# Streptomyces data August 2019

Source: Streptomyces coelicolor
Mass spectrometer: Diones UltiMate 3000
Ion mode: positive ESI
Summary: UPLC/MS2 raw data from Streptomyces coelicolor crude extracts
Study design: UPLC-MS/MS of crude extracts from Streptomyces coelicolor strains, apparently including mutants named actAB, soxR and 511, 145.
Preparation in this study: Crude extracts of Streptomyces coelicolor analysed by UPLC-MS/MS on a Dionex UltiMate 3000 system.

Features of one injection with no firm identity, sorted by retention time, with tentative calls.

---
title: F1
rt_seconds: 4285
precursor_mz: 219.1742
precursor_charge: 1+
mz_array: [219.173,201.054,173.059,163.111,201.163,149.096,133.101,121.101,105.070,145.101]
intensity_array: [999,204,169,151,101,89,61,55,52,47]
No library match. No formula scored well. Precursor loses H2O to 201.163, C4H8 to 163.111. By mass alone: 145.101 C11H13+, 133.101 C10H13+, 121.101 C9H13+, 105.070 C8H9+.

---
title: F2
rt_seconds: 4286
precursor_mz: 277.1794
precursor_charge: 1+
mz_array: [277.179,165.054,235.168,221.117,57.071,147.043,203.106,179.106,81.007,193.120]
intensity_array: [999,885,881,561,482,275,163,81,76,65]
Tentatively 3,5-Di-tert-butyl-4-hydroxycinnamic acid, (E)-, CC(C)(C)c1cc(C=CC(=O)O)cc(C(C)(C)C)c1O (C17H24O3, [M+H]+). Likely class: Cinnamic acids and derivatives.
Candidates for C17H24O3 [M+H]+, with the chance of each: 0.67 3,5-Di-tert-butyl-4-hydroxycinnamic acid, (E)-, CC(C)(C)c1cc(C=CC(=O)O)cc(C(C)(C)C)c1O | 0.04 6,8-ditert-butyl-2-hydroxy-2,3-dihydrochromen-4-one, CC(C)(C)c1cc2c(c(C(C)(C)C)c1)OC(O)CC2=O | 0.29 not listed
Annotated peaks: 277.179: precursor | 235.168: C15H23O2+ loss of C2H2O | 221.117: C13H17O3+ loss of C4H8 | 203.106: C13H15O2+ loss of C4H10O | 179.106: C11H15O2+ loss of C6H10O | 165.054: C9H9O3+ | 147.043: C9H7O2+ | 57.071: C4H9+

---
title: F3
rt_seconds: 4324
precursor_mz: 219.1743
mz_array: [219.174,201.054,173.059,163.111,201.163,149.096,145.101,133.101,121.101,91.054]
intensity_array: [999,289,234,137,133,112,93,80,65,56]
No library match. No formula scored well. Precursor loses H2O to 201.163, C4H8 to 163.111. By mass alone: 145.101 C11H13+, 133.101 C10H13+, 121.101 C9H13+, 91.054 C7H7+. Possible markers: 91.054 (benzyl or tropylium).

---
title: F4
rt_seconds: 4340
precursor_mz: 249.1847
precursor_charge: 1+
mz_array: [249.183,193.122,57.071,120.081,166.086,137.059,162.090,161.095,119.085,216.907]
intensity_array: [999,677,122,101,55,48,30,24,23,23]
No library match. Formula candidates: C16H25O2+ 0.77. Under C16H25O2+: assigned ions: 193.122 C12H17O2+, 137.059 C8H9O2+, 57.071 C4H9+. Precursor loses C4H8 to 193.122.

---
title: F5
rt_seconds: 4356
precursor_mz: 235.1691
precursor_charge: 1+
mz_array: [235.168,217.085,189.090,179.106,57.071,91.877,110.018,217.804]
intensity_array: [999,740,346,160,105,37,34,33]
Best ion formula, uncertain: C15H23O2+. Possibly formed in the source.

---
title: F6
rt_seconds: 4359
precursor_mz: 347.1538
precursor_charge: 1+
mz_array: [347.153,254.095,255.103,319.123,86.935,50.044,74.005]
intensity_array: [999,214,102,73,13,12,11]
Best ion formula, uncertain: C25H19N2+.
Candidates for C25H18N2 [M+H]+, with the chance of each: 0.14 9,9'-spirobi[10H-acridine], c1ccc2c(c1)Nc1ccccc1C21c2ccccc2Nc2ccccc21 | 0.03 NC1=C=C=C(C2(c3ccc(N)cc3)c3ccccc3-c3ccccc32)C=C1 | 0.83 not listed
Annotated peaks: 347.153: precursor | 319.123: C23H15N2+ loss of C2H4 | 255.103: C19H13N+• | 254.095: C19H12N+ loss of C6H7N

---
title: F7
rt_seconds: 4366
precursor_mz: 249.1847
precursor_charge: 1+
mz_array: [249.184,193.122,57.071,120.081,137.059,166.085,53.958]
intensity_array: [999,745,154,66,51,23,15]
[M+H]+ of C16H24O2, probably 3',5'-Bis(tert-butyl)-4'-hydroxyacetophenone, CC(=O)c1cc(C(C)(C)C)c(O)c(C(C)(C)C)c1.
Candidates for C16H24O2 [M+H]+, with the chance of each: 0.76 3',5'-Bis(tert-butyl)-4'-hydroxyacetophenone, CC(=O)c1cc(C(C)(C)C)c(O)c(C(C)(C)C)c1 | 0.03 1-(3,5-ditert-butyl-2-hydroxyphenyl)ethanone, CC(=O)c1cc(C(C)(C)C)cc(C(C)(C)C)c1O | 0.03 7-tert-butyl-2,2,8-trimethyl-3,4-dihydrochromen-6-ol, Cc1c2c(cc(O)c1C(C)(C)C)CCC(C)(C)O2 | 0.18 not listed
Annotated peaks: 249.184: precursor | 193.122: C12H17O2+ from *c1cc(C(C)=O)cc(C(C)(C)C)c1O | 137.059: C8H9O2+ | 57.071: C4H9+ from *C(C)(C)C

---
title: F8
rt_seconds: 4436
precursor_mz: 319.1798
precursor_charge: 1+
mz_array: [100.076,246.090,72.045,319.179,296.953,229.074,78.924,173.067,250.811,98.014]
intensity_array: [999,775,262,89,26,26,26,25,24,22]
Best ion formula, uncertain: C21H23N2O+.
Annotated peaks: 319.179: precursor | 246.090: C17H12NO+ loss of C4H11N | 100.076: C5H10NO+ | 72.045: C3H6NO+

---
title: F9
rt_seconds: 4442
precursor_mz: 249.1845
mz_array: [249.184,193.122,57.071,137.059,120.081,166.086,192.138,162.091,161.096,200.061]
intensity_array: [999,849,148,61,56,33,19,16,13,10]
[M+H]+ of C16H24O2, probably 3',5'-Bis(tert-butyl)-4'-hydroxyacetophenone, CC(=O)c1cc(C(C)(C)C)c(O)c(C(C)(C)C)c1.
Candidates for C16H24O2 [M+H]+, with the chance of each: 0.75 3',5'-Bis(tert-butyl)-4'-hydroxyacetophenone, CC(=O)c1cc(C(C)(C)C)c(O)c(C(C)(C)C)c1 | 0.03 1-(3,5-ditert-butyl-2-hydroxyphenyl)ethanone, CC(=O)c1cc(C(C)(C)C)cc(C(C)(C)C)c1O | 0.03 7-tert-butyl-2,2,8-trimethyl-3,4-dihydrochromen-6-ol, Cc1c2c(cc(O)c1C(C)(C)C)CCC(C)(C)O2 | 0.19 not listed
Annotated peaks: 249.184: precursor | 193.122: C12H17O2+ from *c1cc(C(C)=O)cc(C(C)(C)C)c1O | 137.059: C8H9O2+ | 57.071: C4H9+ from *C(C)(C)C

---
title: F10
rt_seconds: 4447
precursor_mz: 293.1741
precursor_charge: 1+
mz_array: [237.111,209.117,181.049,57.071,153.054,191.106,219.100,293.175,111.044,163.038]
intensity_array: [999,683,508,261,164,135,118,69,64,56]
Likely formula C17H24O4 ([M+H]+, ion C17H25O4+). A better scan would help confirm this.
Annotated peaks: 293.175: precursor | 237.111: C13H17O4+ loss of C4H8 | 219.100: C13H15O3+ loss of C4H10O | 209.117: C12H17O3+ loss of C5H8O | 191.106: C12H15O2+ | 181.049: C9H9O4+ | 163.038: C9H7O3+ | 153.054: C8H9O3+ | 111.044: C6H7O2+ | 57.071: C4H9+

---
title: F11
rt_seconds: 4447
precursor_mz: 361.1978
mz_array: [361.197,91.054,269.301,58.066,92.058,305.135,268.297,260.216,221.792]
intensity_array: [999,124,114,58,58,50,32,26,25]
The ion is C19H30NaO5+. This ion alone may not settle the call.

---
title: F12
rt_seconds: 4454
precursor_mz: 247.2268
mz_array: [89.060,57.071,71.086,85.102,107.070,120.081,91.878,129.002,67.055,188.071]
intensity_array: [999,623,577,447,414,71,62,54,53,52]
Tentatively 2-(2-decoxyethoxy)ethanol, CCCCCCCCCCOCCOCCO or a related isomer (C14H30O3, [M+H]+). Likely class: Organooxygen compounds.
Candidates for C14H30O3 [M+H]+, with the chance of each: 0.69 2-(2-decoxyethoxy)ethanol, CCCCCCCCCCOCCOCCO | 0.31 not listed
Annotated peaks: 107.070: C4H11O3+ | 85.102: C6H13+ | 71.086: C5H11+ | 67.055: C5H7+ | 57.071: C4H9+

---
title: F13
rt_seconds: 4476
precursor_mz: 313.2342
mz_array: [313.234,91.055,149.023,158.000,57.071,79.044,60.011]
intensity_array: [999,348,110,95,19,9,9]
Tentatively 2-[2-(2-decoxyethoxy)ethoxy]ethanol, CCCCCCCCCCOCCOCCOCCO or a related isomer (C16H34O4, [M+Na]+). Likely class: Organooxygen compounds. This ion alone may not settle the call.
Annotated peaks: 313.234: precursor | 91.055: C7H7+ | 57.071: C4H9+

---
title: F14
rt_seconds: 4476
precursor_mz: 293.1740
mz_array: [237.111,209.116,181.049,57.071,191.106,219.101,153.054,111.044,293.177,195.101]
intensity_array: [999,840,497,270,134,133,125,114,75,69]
Likely formula C17H24O4 ([M+H]+, ion C17H25O4+).
Annotated peaks: 293.177: precursor | 237.111: C13H17O4+ loss of C4H8 | 219.101: C13H15O3+ loss of C4H10O | 209.116: C12H17O3+ loss of C5H8O | 195.101: C11H15O3+ loss of C6H10O | 191.106: C12H15O2+ | 181.049: C9H9O4+ | 153.054: C8H9O3+ | 111.044: C6H7O2+ | 57.071: C4H9+

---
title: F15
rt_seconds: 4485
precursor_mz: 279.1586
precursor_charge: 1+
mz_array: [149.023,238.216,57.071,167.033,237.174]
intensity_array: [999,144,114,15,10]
Likely formula C16H22O4 ([M+H]+, ion C16H23O4+). Likely class: Benzene and substituted derivatives.
Candidates for C16H22O4 [M+H]+, with the chance of each: 0.30 Dibutyl phthalate, CCCCOC(=O)c1ccccc1C(=O)OCCCC | 0.07 Diisobutyl phthalate, CC(C)COC(=O)c1ccccc1C(=O)OCC(C)C | 0.06 Octyl hydrogen phthalate, CCCCCCCCOC(=O)c1ccccc1C(=O)O | 0.57 not listed
Annotated peaks: 149.023: C8H5O3+ | 57.071: C4H9+

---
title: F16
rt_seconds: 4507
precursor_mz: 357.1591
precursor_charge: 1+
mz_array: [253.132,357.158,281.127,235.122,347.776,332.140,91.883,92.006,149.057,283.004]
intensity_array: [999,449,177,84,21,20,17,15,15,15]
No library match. Formula candidates: C23H21N2O2+ 0.24.

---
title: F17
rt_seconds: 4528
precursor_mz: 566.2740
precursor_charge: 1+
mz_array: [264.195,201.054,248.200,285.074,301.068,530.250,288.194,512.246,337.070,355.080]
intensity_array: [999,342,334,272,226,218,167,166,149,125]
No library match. Formula candidates: C32H40NO8+ 0.61. Under C32H40NO8+: peaks explained: 530.250 C32H36NO6+, 355.080 C19H15O7+, 337.070 C19H13O6+, 301.068 C16H13O6+, 288.194 C18H26NO2+, 285.074 C16H13O5+, 264.195 C16H26NO2+, 248.200 C16H26NO+, 201.054 C12H9O3+. Precursor loses 2 H2O to 530.250.

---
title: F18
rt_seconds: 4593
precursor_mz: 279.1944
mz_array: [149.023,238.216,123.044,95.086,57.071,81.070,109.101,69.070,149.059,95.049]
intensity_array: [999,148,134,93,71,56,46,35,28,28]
The ion is C17H27O3+.

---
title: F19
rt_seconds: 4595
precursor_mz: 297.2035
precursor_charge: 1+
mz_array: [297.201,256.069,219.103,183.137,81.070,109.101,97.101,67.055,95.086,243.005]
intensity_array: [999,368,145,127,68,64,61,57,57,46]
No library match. No formula scored well. By mass alone: 97.101 C7H13+, 95.086 C7H11+, 81.070 C6H9+, 67.055 C5H7+.

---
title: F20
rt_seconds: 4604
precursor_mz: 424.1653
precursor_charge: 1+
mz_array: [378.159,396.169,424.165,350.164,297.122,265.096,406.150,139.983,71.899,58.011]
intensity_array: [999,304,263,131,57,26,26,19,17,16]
Best ion formula, uncertain: C26H22N3O3+.
Annotated peaks: 424.165: precursor | 396.169: C25H22N3O2+ loss of CO | 378.159: C25H20N3O+ loss of CH2O2 | 350.164: C24H20N3+ loss of C2H2O3 | 297.122: C17H17N2O3+

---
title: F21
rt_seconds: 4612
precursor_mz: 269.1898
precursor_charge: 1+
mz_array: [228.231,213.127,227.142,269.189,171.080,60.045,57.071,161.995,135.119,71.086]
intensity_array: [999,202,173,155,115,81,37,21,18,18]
The ion is C19H25O+. A better scan would help confirm this. Much of the strong signal is not assigned to this ion.

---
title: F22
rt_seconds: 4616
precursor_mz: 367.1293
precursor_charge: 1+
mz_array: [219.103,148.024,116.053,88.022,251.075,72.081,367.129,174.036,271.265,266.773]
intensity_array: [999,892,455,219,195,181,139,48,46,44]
Best ion formula, uncertain: C21H23N2S2+.
Annotated peaks: 367.129: precursor | 251.075: C16H13NS+• | 219.103: C16H13N+• | 174.036: C10H8NS+ | 148.024: C5H10NS2+ | 116.053: C5H10NS+ | 88.022: C3H6NS+ | 72.081: C4H10N+

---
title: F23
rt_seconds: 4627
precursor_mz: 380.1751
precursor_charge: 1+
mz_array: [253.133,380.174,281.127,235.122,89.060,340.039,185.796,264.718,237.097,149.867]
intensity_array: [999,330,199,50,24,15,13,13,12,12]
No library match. Formula candidates: C16H30NO7S+ 0.10.

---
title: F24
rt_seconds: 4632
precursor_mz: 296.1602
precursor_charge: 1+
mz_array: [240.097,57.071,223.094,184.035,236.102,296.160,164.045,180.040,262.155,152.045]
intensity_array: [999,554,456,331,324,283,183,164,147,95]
Tentatively Butralin, CCC(C)Nc1c([N+](=O)[O-])cc(C(C)(C)C)cc1[N+](=O)[O-] or a related isomer (C14H21N3O4, [M+H]+). Likely class: Benzene and substituted derivatives.
Candidates for C14H21N3O4 [M+H]+, with the chance of each: 0.24 N,N-dibutyl-2,4-dinitroaniline, CCCCN(CCCC)c1ccc([N+](=O)[O-])cc1[N+](=O)[O-] | 0.10 N,N-bis(2-methylpropyl)-2,4-dinitroaniline, CC(C)CN(CC(C)C)c1ccc([N+](=O)[O-])cc1[N+](=O)[O-] | 0.05 Butralin, CCC(C)Nc1c([N+](=O)[O-])cc(C(C)(C)C)cc1[N+](=O)[O-] | 0.61 not listed
Annotated peaks: 296.160: precursor | 240.097: C10H14N3O4+ loss of C4H8 | 236.102: C11H14N3O3+ loss of C3H8O | 223.094: C10H13N3O3+• | 184.035: C6H6N3O4+ | 180.040: C7H6N3O3+ | 164.045: C7H6N3O2+ | 152.045: C6H6N3O2+ | 57.071: C4H9+

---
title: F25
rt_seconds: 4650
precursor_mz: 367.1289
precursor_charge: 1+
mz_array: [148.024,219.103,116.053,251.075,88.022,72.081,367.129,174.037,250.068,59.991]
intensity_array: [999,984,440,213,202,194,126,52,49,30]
Best ion formula, uncertain: C21H23N2S2+.
Annotated peaks: 367.129: precursor | 251.075: C16H13NS+• | 250.068: C16H12NS+ | 219.103: C16H13N+• | 174.037: C10H8NS+ | 148.024: C5H10NS2+ | 116.053: C5H10NS+ | 88.022: C3H6NS+ | 72.081: C4H10N+

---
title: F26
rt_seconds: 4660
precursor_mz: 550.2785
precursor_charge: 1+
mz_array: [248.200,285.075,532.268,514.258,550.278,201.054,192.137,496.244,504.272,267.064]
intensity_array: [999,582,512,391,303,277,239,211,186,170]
Likely formula C32H39NO7 ([M+H]+, ion C32H40NO7+).
Annotated peaks: 550.278: precursor | 532.268: C32H38NO6+ loss of H2O | 514.258: C32H36NO5+ loss of 2 H2O | 504.272: C31H38NO5+ loss of CH2O2 | 285.075: C16H13O5+ | 267.064: C16H11O4+ | 248.200: C16H26NO+ | 201.054: C12H9O3+ | 192.137: C12H18NO+

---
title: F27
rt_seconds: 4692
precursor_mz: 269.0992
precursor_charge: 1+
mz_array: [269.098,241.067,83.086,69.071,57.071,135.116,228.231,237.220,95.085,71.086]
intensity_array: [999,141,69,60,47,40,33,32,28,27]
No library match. Formula candidates: C17H17OS+ 0.54; C11H18NaO6+ 0.11. Under C17H17OS+: main product ions: 241.067 C15H13OS+, 95.085 C7H11+, 83.086 C6H11+, 71.086 C5H11+, 69.071 C5H9+, 57.071 C4H9+. Precursor loses C2H4 to 241.067.

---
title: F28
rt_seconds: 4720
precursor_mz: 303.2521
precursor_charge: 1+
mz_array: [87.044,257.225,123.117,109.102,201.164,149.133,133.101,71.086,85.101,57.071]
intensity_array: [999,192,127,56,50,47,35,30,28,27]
Likely formula C17H34O4 ([M+H]+, ion C17H35O4+).
Candidates for C17H34O4 [M+H]+, with the chance of each: 0.16 CCCCCCCCCCCOCCOCCOC(C)=O (in silico) | 0.84 not listed
Annotated peaks: 201.164: C15H21+ | 149.133: C11H17+ | 123.117: C9H15+ | 109.102: C8H13+ | 87.044: C4H7O2+

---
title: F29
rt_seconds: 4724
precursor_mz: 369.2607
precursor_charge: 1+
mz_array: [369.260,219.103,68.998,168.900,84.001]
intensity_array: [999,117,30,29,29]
Best ion formula, uncertain: C19H38NaO5+. This ion alone may not settle the call.

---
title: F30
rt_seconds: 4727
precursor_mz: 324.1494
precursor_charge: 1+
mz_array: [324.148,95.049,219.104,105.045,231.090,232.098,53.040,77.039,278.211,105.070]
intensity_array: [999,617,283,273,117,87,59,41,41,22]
The ion is C22H18N3+.
Annotated peaks: 324.148: precursor | 232.098: C16H12N2+• | 231.090: C16H11N2+ loss of C6H7N | 219.104: C16H13N+• | 105.045: C6H5N2+ | 77.039: C6H5+

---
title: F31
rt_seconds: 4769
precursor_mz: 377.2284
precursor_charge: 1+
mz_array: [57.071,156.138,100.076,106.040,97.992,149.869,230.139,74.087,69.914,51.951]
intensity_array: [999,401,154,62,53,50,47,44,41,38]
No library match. Formula candidates: C17H33N2O7+ 0.44. By mass alone: 100.076 C5H10NO+, 57.071 C4H9+.

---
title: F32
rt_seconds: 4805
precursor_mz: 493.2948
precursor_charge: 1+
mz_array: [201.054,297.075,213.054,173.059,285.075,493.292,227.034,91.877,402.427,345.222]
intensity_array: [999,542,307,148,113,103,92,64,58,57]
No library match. Formula candidates: C31H41O5+ 0.42.

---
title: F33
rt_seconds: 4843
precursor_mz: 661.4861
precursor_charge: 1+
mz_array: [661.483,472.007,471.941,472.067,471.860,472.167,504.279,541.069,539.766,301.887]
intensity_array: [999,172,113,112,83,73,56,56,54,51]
The ion is C34H70NaO10+. This ion alone may not settle the call.

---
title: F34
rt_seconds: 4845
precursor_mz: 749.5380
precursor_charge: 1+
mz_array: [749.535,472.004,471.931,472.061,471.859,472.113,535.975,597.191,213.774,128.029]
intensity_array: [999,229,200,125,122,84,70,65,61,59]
Best ion formula, uncertain: C38H78NaO12+. This ion alone may not settle the call.
